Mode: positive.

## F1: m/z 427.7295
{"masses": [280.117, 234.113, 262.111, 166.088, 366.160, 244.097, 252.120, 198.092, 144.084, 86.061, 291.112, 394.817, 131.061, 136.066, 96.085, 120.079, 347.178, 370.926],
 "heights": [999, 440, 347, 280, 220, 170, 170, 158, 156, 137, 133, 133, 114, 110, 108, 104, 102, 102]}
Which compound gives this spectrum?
Low-mass fragments fit 131.061 C8H7N2+. Formula: undetermined. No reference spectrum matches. Retention 1.7 min.

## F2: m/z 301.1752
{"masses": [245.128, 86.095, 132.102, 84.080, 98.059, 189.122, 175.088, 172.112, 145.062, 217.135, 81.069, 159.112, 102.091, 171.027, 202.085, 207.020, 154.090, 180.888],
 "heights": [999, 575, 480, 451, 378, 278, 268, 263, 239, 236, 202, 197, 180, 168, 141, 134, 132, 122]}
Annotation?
Low-mass fragments fit 84.080 C5H10N+, 81.069 C6H9+. Formula: undetermined. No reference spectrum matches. Retention 2.0 min.

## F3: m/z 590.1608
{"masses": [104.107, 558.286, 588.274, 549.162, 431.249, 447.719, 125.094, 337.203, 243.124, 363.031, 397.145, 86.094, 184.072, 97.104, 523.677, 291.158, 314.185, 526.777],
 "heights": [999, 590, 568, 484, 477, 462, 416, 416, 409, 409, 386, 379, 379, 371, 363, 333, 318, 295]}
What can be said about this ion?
Low-mass fragments fit 104.107 C5H14NO+. Formula: undetermined. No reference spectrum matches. Retention 6.1 min.

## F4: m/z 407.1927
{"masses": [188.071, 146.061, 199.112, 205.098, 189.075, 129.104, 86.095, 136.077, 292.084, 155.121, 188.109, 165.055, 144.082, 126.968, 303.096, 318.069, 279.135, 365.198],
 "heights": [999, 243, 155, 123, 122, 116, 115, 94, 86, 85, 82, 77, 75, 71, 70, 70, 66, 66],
 "assignment": ["C11H10NO2+", "", "C14H15O+", "C11H13N2O2+", "", "", "C5H12N+", "", "", "", "", "C9H9O3+", "", "", "C15H15N2O5+", "", "C14H19N2O4+", ""]}
What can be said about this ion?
Ion C19H27N4O6+, likely [M+H]+ of C19H26N4O6; structure open. Likely class: Carboxylic acids and derivatives. A better scan would help confirm this. Confidence 0.85. Retention 2.2 min.
Ranked candidates for C19H26N4O6 [M+H]+: CC(NC(=O)CNC(=O)C1CC(O)CN1C(=O)C(N)Cc1ccccc1)C(=O)O (in silico): 17%; none of these: 83%

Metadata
Source given for the study: multiple bacteria species
Mass spectrometer: maXis
Time: 72 h anaerobic incubation
Extract: methanol
Method: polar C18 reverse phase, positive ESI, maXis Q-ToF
Material: bacterial culture
Medium: fecal culture medium with bile salts
Strain: Fusobacterium sp. CM22
Title: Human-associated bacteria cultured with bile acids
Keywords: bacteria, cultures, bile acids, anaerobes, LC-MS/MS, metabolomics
